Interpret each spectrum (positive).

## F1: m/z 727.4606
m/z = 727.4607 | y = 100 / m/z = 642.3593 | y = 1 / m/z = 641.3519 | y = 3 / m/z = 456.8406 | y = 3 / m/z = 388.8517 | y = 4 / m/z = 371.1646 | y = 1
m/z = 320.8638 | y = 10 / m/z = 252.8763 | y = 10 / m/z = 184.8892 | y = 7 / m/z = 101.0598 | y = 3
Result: Composition C37H68NaO12+; not identified further. This ion alone may not settle the call. Retention 10.6 min.

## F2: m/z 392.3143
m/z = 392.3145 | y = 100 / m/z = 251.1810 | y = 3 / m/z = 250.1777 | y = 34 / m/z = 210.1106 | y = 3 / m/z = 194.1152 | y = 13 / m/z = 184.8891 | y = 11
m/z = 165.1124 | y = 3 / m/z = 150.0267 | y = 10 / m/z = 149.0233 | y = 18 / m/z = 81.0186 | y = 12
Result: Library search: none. Formula: undetermined. By mass alone: 165.1124 C7H17O4+. Retention 10.7 min.

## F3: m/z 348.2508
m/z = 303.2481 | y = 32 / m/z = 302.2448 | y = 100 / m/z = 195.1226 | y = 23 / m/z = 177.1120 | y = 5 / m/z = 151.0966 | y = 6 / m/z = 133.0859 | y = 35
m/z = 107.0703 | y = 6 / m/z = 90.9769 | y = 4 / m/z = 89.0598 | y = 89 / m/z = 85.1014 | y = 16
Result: Tentative composition C19H35NNaO3+. Retention 10.6 min.

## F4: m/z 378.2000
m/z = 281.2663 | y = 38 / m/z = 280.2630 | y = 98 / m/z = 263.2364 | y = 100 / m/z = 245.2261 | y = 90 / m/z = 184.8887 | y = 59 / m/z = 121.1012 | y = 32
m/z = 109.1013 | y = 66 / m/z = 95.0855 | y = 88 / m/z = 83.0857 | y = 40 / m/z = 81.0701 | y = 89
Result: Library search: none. Formula: undetermined. By mass alone: 121.1012 C9H13+, 109.1013 C8H13+, 95.0855 C7H11+, 83.0857 C6H11+, 81.0701 C6H9+. Retention 10.5 min.

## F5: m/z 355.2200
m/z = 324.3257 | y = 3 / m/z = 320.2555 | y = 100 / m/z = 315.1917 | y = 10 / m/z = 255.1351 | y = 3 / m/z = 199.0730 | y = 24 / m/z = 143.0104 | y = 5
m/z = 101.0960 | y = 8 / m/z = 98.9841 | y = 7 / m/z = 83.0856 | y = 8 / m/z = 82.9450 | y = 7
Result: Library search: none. Formula: undetermined. By mass alone: 101.0960 C6H13O+, 83.0856 C6H11+. Retention 10.4 min.

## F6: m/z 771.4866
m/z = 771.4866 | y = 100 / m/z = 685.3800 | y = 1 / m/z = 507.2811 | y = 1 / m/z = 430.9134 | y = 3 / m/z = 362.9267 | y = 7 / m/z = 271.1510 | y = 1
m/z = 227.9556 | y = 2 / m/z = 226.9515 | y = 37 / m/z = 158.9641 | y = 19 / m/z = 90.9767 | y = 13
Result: Composition C39H72NaO13+; not identified further. This ion alone may not settle the call. Retention 10.6 min.

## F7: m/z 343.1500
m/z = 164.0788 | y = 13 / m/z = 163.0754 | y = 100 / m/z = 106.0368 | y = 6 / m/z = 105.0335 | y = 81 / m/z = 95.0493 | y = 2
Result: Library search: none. Formula candidates: C15H23N2O7+, score 0.69. Top candidate: [M+H]+ of C15H22N2O7. Retention 10.4 min.

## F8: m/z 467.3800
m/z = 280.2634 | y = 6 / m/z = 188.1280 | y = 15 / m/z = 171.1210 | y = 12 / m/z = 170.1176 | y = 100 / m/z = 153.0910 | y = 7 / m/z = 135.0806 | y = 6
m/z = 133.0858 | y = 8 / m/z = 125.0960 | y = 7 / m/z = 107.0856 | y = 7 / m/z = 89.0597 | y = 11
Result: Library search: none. Formula: undetermined. By mass alone: 170.1176 C9H16NO2+, 135.0806 C9H11O+, 133.0858 C6H13O3+, 125.0960 C8H13O+, 107.0856 C8H11+, 89.0597 C4H9O2+. Retention 10.6 min.

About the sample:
Mass spectrometer: Q Exactive
Method: positive mode
Run type: blank
Study: Marine DOM Hawaii K-Bay Survey
